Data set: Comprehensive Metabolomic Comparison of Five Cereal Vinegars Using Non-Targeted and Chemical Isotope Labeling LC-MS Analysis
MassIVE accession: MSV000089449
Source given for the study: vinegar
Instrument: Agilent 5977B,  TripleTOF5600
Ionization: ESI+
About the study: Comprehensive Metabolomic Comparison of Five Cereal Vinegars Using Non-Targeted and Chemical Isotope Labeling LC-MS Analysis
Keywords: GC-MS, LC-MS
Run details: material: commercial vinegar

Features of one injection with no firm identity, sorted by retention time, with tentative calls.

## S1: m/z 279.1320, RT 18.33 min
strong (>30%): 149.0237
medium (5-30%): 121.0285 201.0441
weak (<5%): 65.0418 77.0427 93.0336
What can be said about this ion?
Tentative formulas, best first: C14H19N2O4+ 0.20.

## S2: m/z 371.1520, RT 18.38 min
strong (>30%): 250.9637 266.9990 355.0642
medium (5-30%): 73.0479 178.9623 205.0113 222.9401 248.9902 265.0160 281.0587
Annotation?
Likely siloxane background ion. Estimated probability 0.95.

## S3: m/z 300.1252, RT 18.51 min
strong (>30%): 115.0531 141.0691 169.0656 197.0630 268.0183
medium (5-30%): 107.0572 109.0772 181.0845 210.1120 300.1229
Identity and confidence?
Fragments with one fitting formula: 109.0772 C6H9N2+. Tentative formulas, best first: C14H22NO4S+ 0.46.

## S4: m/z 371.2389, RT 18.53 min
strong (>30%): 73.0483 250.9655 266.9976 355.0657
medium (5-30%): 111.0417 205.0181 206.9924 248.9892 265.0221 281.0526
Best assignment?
Likely siloxane background ion. Estimated probability 0.95.

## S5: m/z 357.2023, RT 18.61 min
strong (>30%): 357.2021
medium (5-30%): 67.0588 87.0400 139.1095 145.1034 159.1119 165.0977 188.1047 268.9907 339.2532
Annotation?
Ion formula C20H30NaO4+; adduct and structure open. Another ion of the same compound would help confirm this.

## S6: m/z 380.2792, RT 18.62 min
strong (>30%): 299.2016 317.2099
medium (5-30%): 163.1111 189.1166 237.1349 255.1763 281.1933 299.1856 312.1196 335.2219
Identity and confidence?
Tentative composition C22H38NO4+. Estimated probability 0.84.
Annotated peaks: 163.1111 C11H15O+; 299.2016 C20H27O2+ (C2H11NO2 lost); 317.2099 C20H29O3+ (C2H9NO lost); 335.2219 C20H31O4+ (C2H7N lost)

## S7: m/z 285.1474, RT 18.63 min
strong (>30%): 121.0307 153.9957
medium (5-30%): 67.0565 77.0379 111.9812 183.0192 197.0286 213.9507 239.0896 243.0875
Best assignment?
Tentative composition C18H21O3+. Another ion of the same compound would help confirm this. Much of the strong signal is not assigned to this ion.

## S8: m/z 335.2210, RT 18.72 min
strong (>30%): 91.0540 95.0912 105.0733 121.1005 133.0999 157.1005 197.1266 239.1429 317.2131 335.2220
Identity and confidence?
Likely formula C20H30O4 ([M+H]+, ion C20H31O4+). Much of the strong signal is not assigned to this ion.

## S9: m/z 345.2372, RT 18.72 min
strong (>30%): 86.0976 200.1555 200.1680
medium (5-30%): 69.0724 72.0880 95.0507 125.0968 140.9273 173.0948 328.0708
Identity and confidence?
Fragments with one fitting formula: 125.0968 C8H13O+, 86.0976 C5H12N+.

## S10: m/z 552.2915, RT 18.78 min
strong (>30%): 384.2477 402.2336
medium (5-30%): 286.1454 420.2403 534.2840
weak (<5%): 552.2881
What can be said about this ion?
Losses from the precursor: H2O to 534.2840. Tentative formulas, best first: C25H47NO10P+ 0.43; C32H42NO7+ 0.29; C30H43NNaO7+ 0.26.

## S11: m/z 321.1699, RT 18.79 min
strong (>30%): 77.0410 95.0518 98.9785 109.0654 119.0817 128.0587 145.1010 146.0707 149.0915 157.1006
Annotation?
Fragments with one fitting formula: 149.0915 C5H13N2O3+, 145.1010 C11H13+, 109.0654 C7H9O+.

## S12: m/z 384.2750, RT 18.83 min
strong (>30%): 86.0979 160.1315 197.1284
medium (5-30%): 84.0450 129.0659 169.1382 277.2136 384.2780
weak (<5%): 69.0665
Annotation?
Fragments with one fitting formula: 129.0659 C5H9N2O2+, 84.0450 C4H6NO+.

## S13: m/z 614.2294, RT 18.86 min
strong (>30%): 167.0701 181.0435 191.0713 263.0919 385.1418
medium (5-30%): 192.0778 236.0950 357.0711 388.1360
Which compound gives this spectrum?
Likely formula C32H36O12 ([M+H]+, ion C32H37O12+). Class: Furanoid lignans. The selected precursor is its M+1 isotope peak. Estimated probability 0.85.

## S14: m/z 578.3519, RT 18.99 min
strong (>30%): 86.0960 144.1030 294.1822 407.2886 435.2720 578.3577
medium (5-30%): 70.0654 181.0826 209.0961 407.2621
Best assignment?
Fragments with one fitting formula: 144.1030 C7H14NO2+, 86.0960 C5H12N+, 70.0654 C4H8N+.

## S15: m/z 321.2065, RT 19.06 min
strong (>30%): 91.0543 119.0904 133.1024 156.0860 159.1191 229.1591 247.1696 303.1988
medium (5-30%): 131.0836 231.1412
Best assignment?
Tentative composition C19H29O4+. Estimated probability 0.68.
Annotated peaks: 91.0543 C7H7+; 133.1024 C10H13+; 229.1591 C16H21O+ (C3H8O3 lost); 247.1696 C16H23O2+ (C3H6O2 lost)

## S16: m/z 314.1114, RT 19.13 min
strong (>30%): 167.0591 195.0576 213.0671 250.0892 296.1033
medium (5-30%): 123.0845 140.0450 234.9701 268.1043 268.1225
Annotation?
Losses from the precursor: H2O to 296.1033. Fragments with one fitting formula: 140.0450 C5H6N3O2+.

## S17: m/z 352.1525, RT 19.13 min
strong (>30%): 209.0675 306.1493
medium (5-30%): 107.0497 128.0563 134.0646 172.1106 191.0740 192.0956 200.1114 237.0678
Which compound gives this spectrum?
Tentative composition C21H22NO4+. Estimated probability 0.53.
Annotated peaks: 107.0497 C7H7O+; 191.0740 C14H9N+•; 209.0675 C10H11NO4+•; 306.1493 C20H20NO2+ (CH2O2 lost)

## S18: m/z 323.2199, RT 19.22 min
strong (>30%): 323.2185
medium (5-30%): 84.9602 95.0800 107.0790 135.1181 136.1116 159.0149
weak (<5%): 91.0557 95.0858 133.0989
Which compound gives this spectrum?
Fragments with one fitting formula: 95.0858 C7H11+.

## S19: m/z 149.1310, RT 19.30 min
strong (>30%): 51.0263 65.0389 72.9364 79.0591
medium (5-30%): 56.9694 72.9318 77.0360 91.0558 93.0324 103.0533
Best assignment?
Tentative composition C11H17+. May be an in-source fragment. Much of the strong signal is not assigned to this ion.

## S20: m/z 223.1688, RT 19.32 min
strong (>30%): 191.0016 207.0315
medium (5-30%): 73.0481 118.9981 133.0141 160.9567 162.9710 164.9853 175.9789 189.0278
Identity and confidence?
Tentative composition C14H23O2+. The call may need more than this one scan. Much of the strong signal is not assigned to this ion.

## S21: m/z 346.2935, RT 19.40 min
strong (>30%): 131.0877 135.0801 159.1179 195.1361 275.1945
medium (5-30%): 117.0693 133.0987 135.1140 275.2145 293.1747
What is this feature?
Not annotated.

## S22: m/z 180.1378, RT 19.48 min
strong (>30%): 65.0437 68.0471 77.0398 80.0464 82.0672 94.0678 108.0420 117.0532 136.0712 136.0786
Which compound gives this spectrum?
Tentative composition C11H18NO+.

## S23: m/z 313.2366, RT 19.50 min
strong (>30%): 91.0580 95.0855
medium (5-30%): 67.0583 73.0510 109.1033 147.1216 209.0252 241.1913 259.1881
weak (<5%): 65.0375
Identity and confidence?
Ion formula C18H33O4+; adduct and structure open. This scan alone may not settle the call. Much of the strong signal is not assigned to this ion.

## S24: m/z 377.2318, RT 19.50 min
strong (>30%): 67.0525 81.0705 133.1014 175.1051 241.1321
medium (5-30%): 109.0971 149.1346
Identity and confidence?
Fragments with one fitting formula: 133.1014 C10H13+, 81.0705 C6H9+.

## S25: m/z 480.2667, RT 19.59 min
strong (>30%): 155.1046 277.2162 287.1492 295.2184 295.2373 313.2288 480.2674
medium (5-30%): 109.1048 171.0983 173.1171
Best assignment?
Unassigned.

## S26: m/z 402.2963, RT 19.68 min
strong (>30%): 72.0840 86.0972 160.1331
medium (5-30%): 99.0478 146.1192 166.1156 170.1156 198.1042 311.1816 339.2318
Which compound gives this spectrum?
Fragments with one fitting formula: 86.0972 C5H12N+.

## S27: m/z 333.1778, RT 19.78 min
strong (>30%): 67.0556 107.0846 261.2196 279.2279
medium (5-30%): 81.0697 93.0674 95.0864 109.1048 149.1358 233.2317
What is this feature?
Fragments with one fitting formula: 95.0864 C7H11+, 81.0697 C6H9+.

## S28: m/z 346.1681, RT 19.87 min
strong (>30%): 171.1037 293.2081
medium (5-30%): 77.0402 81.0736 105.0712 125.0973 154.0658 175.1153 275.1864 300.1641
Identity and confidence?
Losses from the precursor: CH2O2 to 300.1641. Fragments with one fitting formula: 125.0973 C8H13O+.

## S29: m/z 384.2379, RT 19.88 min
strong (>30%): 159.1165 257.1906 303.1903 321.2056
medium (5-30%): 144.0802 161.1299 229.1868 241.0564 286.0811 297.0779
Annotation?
Tentative composition C20H34NO6+.

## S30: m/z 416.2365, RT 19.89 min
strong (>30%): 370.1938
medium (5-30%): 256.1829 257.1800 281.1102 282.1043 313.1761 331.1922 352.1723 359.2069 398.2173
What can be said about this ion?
No confident match or formula.
